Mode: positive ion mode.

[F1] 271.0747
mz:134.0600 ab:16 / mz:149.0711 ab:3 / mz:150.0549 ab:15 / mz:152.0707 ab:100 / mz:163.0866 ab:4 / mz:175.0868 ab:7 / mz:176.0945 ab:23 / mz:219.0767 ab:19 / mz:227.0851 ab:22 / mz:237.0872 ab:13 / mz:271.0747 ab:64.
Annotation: Tentatively Cc1ncc(CO)c(C2NC(C(=O)O)CS2)c1O (C11H14N2O4S, [M+H]+). Class: Carboxylic acids and derivatives. (p = 0.56). Observed at 0.5 min.
Peak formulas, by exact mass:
- 134.0600 C8H8NO+ (C3H7NO3S lost)
- 150.0549 C8H8NO2+ (C3H7NO2S lost)
- 152.0707 C8H10NO2+ (C3H5NO2S lost)
- 175.0868 C10H11N2O+ (CH4O3S lost)
- 176.0945 C10H12N2O+•
- 219.0767 C11H11N2O3+ (H4OS lost)
- 227.0851 C10H15N2O2S+ (CO2 lost)
- 237.0872 C11H13N2O4+ (H2S lost)
- 271.0747 precursor
Possible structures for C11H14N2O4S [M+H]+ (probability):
- Cc1ncc(CO)c(C2NC(C(=O)O)CS2)c1O (56%)
- Cc1ncc(CO)c(C=NC(CS)C(=O)O)c1O (in silico) (7%)
- none of these (37%)

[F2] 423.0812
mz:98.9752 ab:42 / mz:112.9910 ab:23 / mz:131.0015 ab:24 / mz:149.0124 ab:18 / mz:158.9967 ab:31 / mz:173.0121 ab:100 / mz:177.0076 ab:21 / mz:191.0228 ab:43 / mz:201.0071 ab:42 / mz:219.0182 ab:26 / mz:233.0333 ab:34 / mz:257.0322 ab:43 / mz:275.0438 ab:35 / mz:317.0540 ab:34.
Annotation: Likely metal adduct ion. (p = 0.66). Observed at 0.9 min.

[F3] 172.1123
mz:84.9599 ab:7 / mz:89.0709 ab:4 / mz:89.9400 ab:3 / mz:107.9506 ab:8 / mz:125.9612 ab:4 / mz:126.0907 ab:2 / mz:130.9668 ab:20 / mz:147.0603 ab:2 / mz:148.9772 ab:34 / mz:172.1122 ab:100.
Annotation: Likely inorganic or metal-containing ion. (p = 0.80). Observed at 1.4 min.

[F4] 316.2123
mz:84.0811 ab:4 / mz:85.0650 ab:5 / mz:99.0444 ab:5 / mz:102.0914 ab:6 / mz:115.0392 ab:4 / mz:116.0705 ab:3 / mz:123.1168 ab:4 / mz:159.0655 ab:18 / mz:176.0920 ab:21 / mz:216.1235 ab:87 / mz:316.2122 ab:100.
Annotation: Tentatively COC(=O)CCC(=O)OCCN1C(C)(C)CC(O)CC1(C)C (C16H29NO5, [M+H]+). (p = 0.66). Observed at 1.5 min.
Peak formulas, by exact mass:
- 84.0811 C5H10N+
- 85.0650 C5H9O+
- 99.0444 C5H7O2+
- 102.0914 C5H12NO+
- 115.0392 C5H7O3+
- 123.1168 C9H15+ (C7H15NO5 lost)
- 159.0655 C7H11O4+ (C9H19NO lost)
- 176.0920 C7H14NO4+ (C9H16O lost)
- 216.1235 C10H18NO4+ (C6H12O lost)
- 316.2122 precursor
Possible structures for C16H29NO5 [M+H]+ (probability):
- COC(=O)CCC(=O)OCCN1C(C)(C)CC(O)CC1(C)C (66%)
- C=C(CC(=O)OC)OOCCN1C(C)(C)CC(O)CC1(C)C (6%)
- COC(=O)CCC(=O)OCCN1C(C)(C)CCC(O)C1(C)C (3%)
- none of these (25%)

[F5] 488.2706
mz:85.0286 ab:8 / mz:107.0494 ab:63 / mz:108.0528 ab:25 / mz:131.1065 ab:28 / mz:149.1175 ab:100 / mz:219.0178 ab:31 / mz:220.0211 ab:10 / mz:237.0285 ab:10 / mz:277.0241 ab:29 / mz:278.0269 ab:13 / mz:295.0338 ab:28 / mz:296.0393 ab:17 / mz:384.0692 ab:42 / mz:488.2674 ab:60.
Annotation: Composition C20H42NO12+; not identified further. Observed at 1.6 min.

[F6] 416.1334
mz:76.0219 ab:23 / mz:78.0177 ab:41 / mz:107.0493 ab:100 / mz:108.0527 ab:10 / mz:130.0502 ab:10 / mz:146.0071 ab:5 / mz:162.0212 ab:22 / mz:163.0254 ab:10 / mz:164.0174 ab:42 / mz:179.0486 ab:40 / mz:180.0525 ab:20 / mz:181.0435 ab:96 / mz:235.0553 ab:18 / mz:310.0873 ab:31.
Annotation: Fragments with one fitting formula: 130.0502 C5H8NO3+, 107.0493 C7H7O+. Observed at 1.6 min.

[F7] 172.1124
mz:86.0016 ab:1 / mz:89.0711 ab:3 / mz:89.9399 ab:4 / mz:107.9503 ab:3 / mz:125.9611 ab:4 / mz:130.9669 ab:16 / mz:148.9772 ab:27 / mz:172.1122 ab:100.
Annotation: Likely inorganic or metal-containing ion. (p = 0.80). Observed at 1.8 min.

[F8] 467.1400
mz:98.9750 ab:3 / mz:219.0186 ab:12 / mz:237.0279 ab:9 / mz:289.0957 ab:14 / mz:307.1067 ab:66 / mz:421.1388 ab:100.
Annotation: Likely metal adduct ion. (p = 0.72). Observed at 2.0 min.

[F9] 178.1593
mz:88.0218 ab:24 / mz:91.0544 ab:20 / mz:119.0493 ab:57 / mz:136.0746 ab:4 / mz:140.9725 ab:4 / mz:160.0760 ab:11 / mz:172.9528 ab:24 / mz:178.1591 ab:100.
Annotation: Tentative composition C12H20N+. Observed at 2.1 min.

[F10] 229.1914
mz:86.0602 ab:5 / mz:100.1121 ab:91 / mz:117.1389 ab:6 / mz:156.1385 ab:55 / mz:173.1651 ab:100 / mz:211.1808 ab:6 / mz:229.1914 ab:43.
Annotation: Likely N-[6-(propanoylamino)hexyl]propanamide, CCC(=O)NCCCCCCNC(=O)CC (C12H24N2O2, [M+H]+). (p = 0.74). Observed at 2.2 min.
Peak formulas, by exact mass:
- 86.0602 C4H8NO+ (piece *CNC(=O)CC)
- 100.1121 C6H14N+ (C6H11NO2 lost)
- 117.1389 C6H17N2+ (C6H8O2 lost)
- 156.1385 C9H18NO+ (piece *CCCCCCNC(=O)CC)
- 173.1651 C9H21N2O+ (piece *NCCCCCCNC(=O)CC)
- 211.1808 C12H23N2O+ (H2O lost)
- 229.1914 precursor
Possible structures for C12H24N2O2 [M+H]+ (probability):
- N-[6-(propanoylamino)hexyl]propanamide, CCC(=O)NCCCCCCNC(=O)CC (74%)
- none of these (26%)

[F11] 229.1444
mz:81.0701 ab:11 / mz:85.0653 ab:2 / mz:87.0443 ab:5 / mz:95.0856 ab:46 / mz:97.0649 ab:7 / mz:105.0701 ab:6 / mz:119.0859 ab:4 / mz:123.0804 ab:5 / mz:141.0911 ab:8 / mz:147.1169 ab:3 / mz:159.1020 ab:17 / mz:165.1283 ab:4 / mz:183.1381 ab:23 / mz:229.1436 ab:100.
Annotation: Likely formula C12H20O4 ([M+H]+, ion C12H21O4+). (p = 0.85). Observed at 2.3 min.
Peak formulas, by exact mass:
- 81.0701 C6H9+ (C6H12O4 lost)
- 85.0653 C5H9O+ (C7H12O3 lost)
- 87.0443 C4H7O2+ (C8H14O2 lost)
- 95.0856 C7H11+ (C5H10O4 lost)
- 97.0649 C6H9O+ (C6H12O3 lost)
- 105.0701 C8H9+ (C4H12O4 lost)
- 119.0859 C9H11+ (C3H10O4 lost)
- 123.0804 C8H11O+ (C4H10O3 lost)
- 141.0911 C8H13O2+ (C4H8O2 lost)
- 147.1169 C11H15+ (CH6O4 lost)
- 159.1020 C8H15O3+ (C4H6O lost)
- 165.1283 C11H17O+ (CH2O2 + H2O lost)
- 183.1381 C11H19O2+ (CH2O2 lost)
- 229.1436 precursor

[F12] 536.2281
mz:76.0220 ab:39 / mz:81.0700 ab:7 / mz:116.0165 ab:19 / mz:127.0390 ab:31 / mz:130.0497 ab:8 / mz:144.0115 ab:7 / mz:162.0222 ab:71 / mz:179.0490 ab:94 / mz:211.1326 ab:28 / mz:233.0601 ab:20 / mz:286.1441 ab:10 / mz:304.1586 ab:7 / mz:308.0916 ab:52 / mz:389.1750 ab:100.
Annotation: Likely formula C22H37N3O10S ([M+H]+, ion C22H38N3O10S+). (p = 0.82). Observed at 2.3 min.
Peak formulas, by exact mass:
- 76.0220 C2H6NS+
- 81.0700 C6H9+
- 116.0165 C4H6NOS+
- 127.0390 C6H7O3+
- 130.0497 C5H8NO3+
- 144.0115 C5H6NO2S+
- 162.0222 C5H8NO3S+
- 211.1326 C12H19O3+
- 304.1586 C14H26NO4S+
- 308.0916 C10H18N3O6S+
- 389.1750 C17H29N2O6S+ (C5H9NO4 lost)

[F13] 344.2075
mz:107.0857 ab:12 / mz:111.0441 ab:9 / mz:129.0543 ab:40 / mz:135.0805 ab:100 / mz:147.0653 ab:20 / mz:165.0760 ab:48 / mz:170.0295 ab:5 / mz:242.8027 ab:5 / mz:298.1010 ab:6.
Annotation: Tentative composition C17H30NO6+. (p = 0.64). Observed at 2.6 min.
Peak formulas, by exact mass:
- 107.0857 C8H11+
- 111.0441 C6H7O2+
- 129.0543 C6H9O3+
- 135.0805 C9H11O+
- 147.0653 C6H11O4+ (C11H19NO2 lost)
- 165.0760 C6H13O5+ (C11H17NO lost)

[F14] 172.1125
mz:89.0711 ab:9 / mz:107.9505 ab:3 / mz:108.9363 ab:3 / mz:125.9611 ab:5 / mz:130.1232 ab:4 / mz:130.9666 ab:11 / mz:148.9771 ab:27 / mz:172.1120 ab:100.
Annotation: Likely inorganic or metal-containing ion. (p = 0.80). Observed at 2.7 min.

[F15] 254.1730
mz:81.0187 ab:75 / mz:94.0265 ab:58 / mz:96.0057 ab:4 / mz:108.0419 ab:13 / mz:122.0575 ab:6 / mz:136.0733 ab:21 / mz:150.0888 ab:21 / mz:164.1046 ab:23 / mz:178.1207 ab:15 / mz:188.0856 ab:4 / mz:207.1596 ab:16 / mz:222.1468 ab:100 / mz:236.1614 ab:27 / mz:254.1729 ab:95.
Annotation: Tentative composition C12H25NNaO3+. (p = 0.51). Observed at 3.8 min.
Peak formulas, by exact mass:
- 94.0265 C3H5NNaO+ (C9H20O2 lost)
- 96.0057 C2H3NNaO2+ (C10H22O lost)
- 108.0419 C4H7NNaO+ (C8H18O2 lost)
- 122.0575 C5H9NNaO+ (C7H16O2 lost)
- 136.0733 C6H11NNaO+ (C6H14O2 lost)
- 150.0888 C7H13NNaO+ (C5H12O2 lost)
- 164.1046 C8H15NNaO+ (C4H10O2 lost)
- 178.1207 C9H17NNaO+ (C3H8O2 lost)
- 222.1468 C11H21NNaO2+ (CH4O lost)
- 236.1614 C12H23NNaO2+ (H2O lost)
- 254.1729 precursor

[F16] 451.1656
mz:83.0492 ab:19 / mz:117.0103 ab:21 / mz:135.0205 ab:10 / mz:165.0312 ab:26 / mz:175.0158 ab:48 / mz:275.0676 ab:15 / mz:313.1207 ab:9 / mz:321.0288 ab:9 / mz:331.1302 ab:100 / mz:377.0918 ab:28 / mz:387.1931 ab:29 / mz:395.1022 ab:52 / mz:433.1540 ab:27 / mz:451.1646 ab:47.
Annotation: Mass differences fit H2O to 433.1540, C4H8 to 395.1022. Ranked ion formulas (unconfirmed): C19H33O8P2+ (93% of fragment height). The first would be C19H32O8P2 as [M+H]+. If C19H33O8P2+: assigned ions: 433.1540 C19H31O7P2+, 395.1022 C15H25O8P2+, 377.0918 C15H23O7P2+, 321.0288 C11H15O7P2+, 313.1207 C15H22O5P+, 175.0158 C6H8O4P+, 165.0312 C5H10O4P+, 135.0205 C4H8O3P+, 83.0492 C5H7O+. Observed at 4.1 min.

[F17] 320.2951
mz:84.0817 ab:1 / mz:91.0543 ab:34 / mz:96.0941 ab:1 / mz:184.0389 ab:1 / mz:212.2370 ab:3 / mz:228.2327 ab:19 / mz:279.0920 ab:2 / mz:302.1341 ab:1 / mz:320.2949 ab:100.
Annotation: Likely formula C21H38NO ([M]+, ion C21H38NO+). Class: Benzene and substituted derivatives. (p = 0.91). Observed at 4.1 min.
Peak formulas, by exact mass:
- 91.0543 C7H7+
- 212.2370 C14H30N+ (C7H8O lost)
- 228.2327 C14H30NO+ (C7H8 lost)
- 320.2949 precursor
Possible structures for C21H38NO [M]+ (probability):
- benzyl-(12-hydroxydodecyl)-dimethylazanium, C[N+](C)(CCCCCCCCCCCCO)Cc1ccccc1 (30%)
- benzyl-(2-hydroxydodecyl)-dimethylazanium, CCCCCCCCCCC(O)C[N+](C)(C)Cc1ccccc1 (12%)
- benzyl-(11-hydroxydodecyl)-dimethylazanium, CC(O)CCCCCCCCCC[N+](C)(C)Cc1ccccc1 (10%)
- none of these (48%)

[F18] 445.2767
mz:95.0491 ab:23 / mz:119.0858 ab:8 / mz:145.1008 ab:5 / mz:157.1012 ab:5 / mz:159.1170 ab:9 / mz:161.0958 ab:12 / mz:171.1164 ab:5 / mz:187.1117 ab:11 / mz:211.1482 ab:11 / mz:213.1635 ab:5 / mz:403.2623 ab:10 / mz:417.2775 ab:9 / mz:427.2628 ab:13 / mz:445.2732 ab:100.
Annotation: Tentative composition C30H37O3+. Another ion of the same compound would help confirm this. (p = 0.61). Observed at 4.4 min.
Peak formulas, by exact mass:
- 95.0491 C6H7O+
- 119.0858 C9H11+
- 145.1008 C11H13+
- 157.1012 C12H13+
- 159.1170 C12H15+
- 161.0958 C11H13O+
- 171.1164 C13H15+
- 187.1117 C13H15O+
- 211.1482 C16H19+
- 213.1635 C16H21+
- 403.2623 C28H35O2+ (C2H2O lost)
- 417.2775 C29H37O2+ (CO lost)
- 427.2628 C30H35O2+ (H2O lost)
- 445.2732 precursor

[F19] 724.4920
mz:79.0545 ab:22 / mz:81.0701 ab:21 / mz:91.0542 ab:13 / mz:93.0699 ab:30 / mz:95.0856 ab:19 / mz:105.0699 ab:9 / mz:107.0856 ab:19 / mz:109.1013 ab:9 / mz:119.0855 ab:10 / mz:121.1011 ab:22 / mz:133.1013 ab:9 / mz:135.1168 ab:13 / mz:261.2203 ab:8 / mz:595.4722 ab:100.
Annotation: Tentative composition C40H71NO8P+. (p = 0.86). Observed at 4.9 min.
Peak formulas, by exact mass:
- 79.0545 C6H7+
- 81.0701 C6H9+
- 91.0542 C7H7+
- 93.0699 C7H9+
- 95.0856 C7H11+
- 105.0699 C8H9+
- 107.0856 C8H11+
- 109.1013 C8H13+
- 119.0855 C9H11+
- 121.1011 C9H13+
- 133.1013 C10H13+
- 135.1168 C10H15+
- 261.2203 C18H29O+

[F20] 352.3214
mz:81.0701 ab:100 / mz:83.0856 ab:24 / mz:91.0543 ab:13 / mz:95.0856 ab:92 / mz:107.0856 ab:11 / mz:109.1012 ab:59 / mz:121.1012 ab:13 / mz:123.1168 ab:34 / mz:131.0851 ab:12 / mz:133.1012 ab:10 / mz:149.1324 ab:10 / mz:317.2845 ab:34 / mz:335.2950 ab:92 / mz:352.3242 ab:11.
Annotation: Likely formula C22H38O2 ([M+NH4]+, ion C22H42NO2+). (p = 0.76). Observed at 5.0 min.
Peak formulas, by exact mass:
- 81.0701 C6H9+
- 83.0856 C6H11+
- 91.0543 C7H7+
- 95.0856 C7H11+
- 107.0856 C8H11+
- 109.1012 C8H13+
- 121.1012 C9H13+
- 123.1168 C9H15+
- 131.0851 C10H11+
- 133.1012 C10H13+
- 149.1324 C11H17+
- 317.2845 C22H37O+ (H2O + NH3 lost)
- 335.2950 C22H39O2+ (NH3 lost)
- 352.3242 precursor

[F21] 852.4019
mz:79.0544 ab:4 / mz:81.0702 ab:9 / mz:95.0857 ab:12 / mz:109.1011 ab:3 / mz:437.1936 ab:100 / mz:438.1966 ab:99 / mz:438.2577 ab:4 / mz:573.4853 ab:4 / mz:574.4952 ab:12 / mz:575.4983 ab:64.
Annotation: Fragments with one fitting formula: 95.0857 C7H11+, 81.0702 C6H9+. Observed at 5.0 min.

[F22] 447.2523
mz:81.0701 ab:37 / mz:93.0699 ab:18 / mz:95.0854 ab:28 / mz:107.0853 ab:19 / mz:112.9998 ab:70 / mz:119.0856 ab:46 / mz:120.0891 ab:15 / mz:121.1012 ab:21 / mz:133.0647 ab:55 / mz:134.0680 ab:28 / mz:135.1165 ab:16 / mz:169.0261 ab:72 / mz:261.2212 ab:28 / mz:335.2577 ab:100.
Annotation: Tentative composition C22H40O7P+. (p = 0.54). Observed at 5.0 min.
Peak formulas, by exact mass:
- 81.0701 C6H9+
- 93.0699 C7H9+
- 95.0854 C7H11+
- 107.0853 C8H11+
- 112.9998 CH6O4P+
- 119.0856 C9H11+
- 121.1012 C9H13+
- 133.0647 C9H9O+
- 135.1165 C10H15+
- 169.0261 C4H10O5P+
- 261.2212 C18H29O+ (C4H11O6P lost)
- 335.2577 C21H35O3+ (CH5O4P lost)
Possible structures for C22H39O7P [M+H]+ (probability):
- CCC=CCC=CCC=CCCCCCCCC(=O)OCC(O)COP(=O)(O)OC (in silico) (17%)
- none of these (83%)

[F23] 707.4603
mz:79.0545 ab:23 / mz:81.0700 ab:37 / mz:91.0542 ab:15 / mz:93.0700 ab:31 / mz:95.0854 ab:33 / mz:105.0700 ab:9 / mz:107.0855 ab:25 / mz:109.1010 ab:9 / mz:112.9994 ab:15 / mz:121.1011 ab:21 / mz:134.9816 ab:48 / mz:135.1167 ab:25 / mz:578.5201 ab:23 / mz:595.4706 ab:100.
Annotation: Likely formula C38H69O8P ([M+Na]+, ion C38H69NaO8P+). (p = 0.89). Observed at 5.0 min.
Peak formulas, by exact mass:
- 79.0545 C6H7+
- 81.0700 C6H9+
- 91.0542 C7H7+
- 93.0700 C7H9+
- 95.0854 C7H11+
- 105.0700 C8H9+
- 107.0855 C8H11+
- 109.1010 C8H13+
- 121.1011 C9H13+
- 134.9816 CH5NaO4P+
- 135.1167 C10H15+
Possible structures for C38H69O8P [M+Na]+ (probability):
- CCC=CCC=CCC=CCCCCCCCC(=O)OC(COC(=O)CCCCCCCCCCCCCCC)COP(=O)(O)OC (30%)
- CCC=CCC=CCC=CCCCCCCCC(=O)OCC(COP(=O)(O)OC)OC(=O)CCCCCCCCCCCCCCC (in silico) (4%)
- CCCCC=CCC=CCCCCCCCC(=O)OC(COC(=O)CCCCCCCC=CCCCCCCC)COP(=O)(O)OC (3%)
- none of these (63%)

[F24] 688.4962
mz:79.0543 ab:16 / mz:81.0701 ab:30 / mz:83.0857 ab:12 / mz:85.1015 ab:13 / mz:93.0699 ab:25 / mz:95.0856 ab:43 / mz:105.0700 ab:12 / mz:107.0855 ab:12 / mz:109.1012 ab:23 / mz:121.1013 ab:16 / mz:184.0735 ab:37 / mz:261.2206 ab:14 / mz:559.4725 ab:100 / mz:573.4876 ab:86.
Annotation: Fragments with one fitting formula: 121.1013 C9H13+, 109.1012 C8H13+, 107.0855 C8H11+, 105.0700 C8H9+, 95.0856 C7H11+, 93.0699 C7H9+, 85.1015 C6H13+, 83.0857 C6H11+, 81.0701 C6H9+, 79.0543 C6H7+. Observed at 5.1 min.

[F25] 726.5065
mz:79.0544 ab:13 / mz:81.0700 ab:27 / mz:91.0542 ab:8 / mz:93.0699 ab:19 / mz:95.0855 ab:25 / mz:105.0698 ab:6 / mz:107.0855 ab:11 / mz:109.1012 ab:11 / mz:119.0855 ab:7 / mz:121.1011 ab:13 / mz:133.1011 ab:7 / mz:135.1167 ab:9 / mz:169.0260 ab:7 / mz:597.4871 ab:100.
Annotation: Tentatively CCC=CCC=CCC=CCCCCCCCC(=O)OC(COC(=O)CCCCCCCC=CCC=CCCCCC)COP(=O)(O)OC or a related isomer (C40H69O8P, [M+NH4]+). (p = 0.66). Observed at 5.1 min.
Peak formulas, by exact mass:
- 79.0544 C6H7+
- 81.0700 C6H9+
- 91.0542 C7H7+
- 93.0699 C7H9+
- 95.0855 C7H11+
- 105.0698 C8H9+
- 107.0855 C8H11+
- 109.1012 C8H13+
- 119.0855 C9H11+
- 121.1011 C9H13+
- 133.1011 C10H13+
- 135.1167 C10H15+
- 169.0260 C4H10O5P+
Possible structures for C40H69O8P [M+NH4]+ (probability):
- CCC=CCC=CCC=CCCCCCCCC(=O)OC(COC(=O)CCCCCCCC=CCC=CCCCCC)COP(=O)(O)OC (66%)
- CCC=CCC=CCC=CCCCCCCCCCC(=O)OC(COC(=O)CCCCCCCC=CCC=CCCC)COP(=O)(O)OC (4%)
- none of these (30%)

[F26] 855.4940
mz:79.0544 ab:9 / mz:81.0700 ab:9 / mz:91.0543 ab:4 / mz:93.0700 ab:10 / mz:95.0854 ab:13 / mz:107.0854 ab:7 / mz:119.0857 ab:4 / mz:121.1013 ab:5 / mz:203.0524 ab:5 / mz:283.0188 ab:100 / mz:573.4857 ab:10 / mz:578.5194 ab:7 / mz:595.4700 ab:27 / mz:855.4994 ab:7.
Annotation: Fragments with one fitting formula: 107.0854 C8H11+, 95.0854 C7H11+, 93.0700 C7H9+, 81.0700 C6H9+, 79.0544 C6H7+. Observed at 5.2 min.

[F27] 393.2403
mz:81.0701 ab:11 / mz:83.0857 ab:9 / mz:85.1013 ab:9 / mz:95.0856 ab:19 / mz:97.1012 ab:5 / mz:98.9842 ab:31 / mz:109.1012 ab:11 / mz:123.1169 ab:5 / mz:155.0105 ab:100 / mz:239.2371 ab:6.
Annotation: Composition C19H38O6P+; not identified further. (p = 0.99). Observed at 5.2 min.
Peak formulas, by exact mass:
- 81.0701 C6H9+
- 83.0857 C6H11+
- 85.1013 C6H13+
- 95.0856 C7H11+
- 97.1012 C7H13+
- 98.9842 H4O4P+
- 109.1012 C8H13+
- 123.1169 C9H15+
- 155.0105 C3H8O5P+
- 239.2371 C16H31O+ (C3H7O5P lost)

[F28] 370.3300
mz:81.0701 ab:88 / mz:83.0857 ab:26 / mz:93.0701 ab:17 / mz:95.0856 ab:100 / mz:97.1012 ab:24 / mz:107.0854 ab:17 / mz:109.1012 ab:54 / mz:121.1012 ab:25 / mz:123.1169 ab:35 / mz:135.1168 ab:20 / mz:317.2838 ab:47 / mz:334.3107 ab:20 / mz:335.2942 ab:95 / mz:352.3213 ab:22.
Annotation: Likely formula C22H43NO3 ([M+H]+, ion C22H44NO3+). (p = 0.79). Observed at 5.3 min.
Peak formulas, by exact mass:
- 81.0701 C6H9+
- 83.0857 C6H11+
- 93.0701 C7H9+
- 95.0856 C7H11+
- 97.1012 C7H13+
- 107.0854 C8H11+
- 109.1012 C8H13+
- 121.1012 C9H13+
- 123.1169 C9H15+
- 135.1168 C10H15+
- 317.2838 C22H37O+ (2 H2O + NH3 lost)
- 334.3107 C22H40NO+ (2 H2O lost)
- 335.2942 C22H39O2+ (H2O + NH3 lost)
- 352.3213 C22H42NO2+ (H2O lost)

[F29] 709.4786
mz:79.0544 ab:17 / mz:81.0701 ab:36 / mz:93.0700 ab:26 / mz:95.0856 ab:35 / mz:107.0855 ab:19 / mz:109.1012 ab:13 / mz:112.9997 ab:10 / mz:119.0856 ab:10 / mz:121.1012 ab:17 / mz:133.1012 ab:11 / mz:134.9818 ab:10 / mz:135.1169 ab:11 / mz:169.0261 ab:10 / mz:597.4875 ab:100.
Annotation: Tentatively CCC=CCC=CCC=CCCCCCCCC(=O)OC(COC(=O)CCCCCCCC=CCC=CCCCCC)COP(=O)(O)OC or a related isomer (C40H69O8P, [M+H]+). Class: Glycerophospholipids. (p = 0.56). Observed at 5.3 min.
Peak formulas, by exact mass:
- 79.0544 C6H7+
- 81.0701 C6H9+
- 93.0700 C7H9+
- 95.0856 C7H11+
- 107.0855 C8H11+
- 109.1012 C8H13+
- 112.9997 CH6O4P+
- 119.0856 C9H11+
- 121.1012 C9H13+
- 133.1012 C10H13+
- 135.1169 C10H15+
- 169.0261 C4H10O5P+
- 597.4875 C39H65O4+ (CH5O4P lost)
Possible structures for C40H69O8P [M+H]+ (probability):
- CCC=CCC=CCC=CCCCCCCCC(=O)OC(COC(=O)CCCCCCCC=CCC=CCCCCC)COP(=O)(O)OC (56%)
- none of these (44%)

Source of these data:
Organism: Cucumis melo
Mass spectrometer: Q Exactive
Preparation in this study: Radicles cut in three sections, extracted with 1 ml methanol, 2 h incubation, centrifuged. Q Exactive with Vanquish UHPLC, C18 Kinetex column, water/acetonitrile with 0.1% formic acid, positive mode data-dependent MS/MS.
Extract: methanol
Treatment: Bacillus subtilis NCIB 3610 wild type
Root section: extremo
Time: 5 days after seed treatment
Material: radicle section (root)
Data set: Roots metabolome analysis bacteria
Keywords: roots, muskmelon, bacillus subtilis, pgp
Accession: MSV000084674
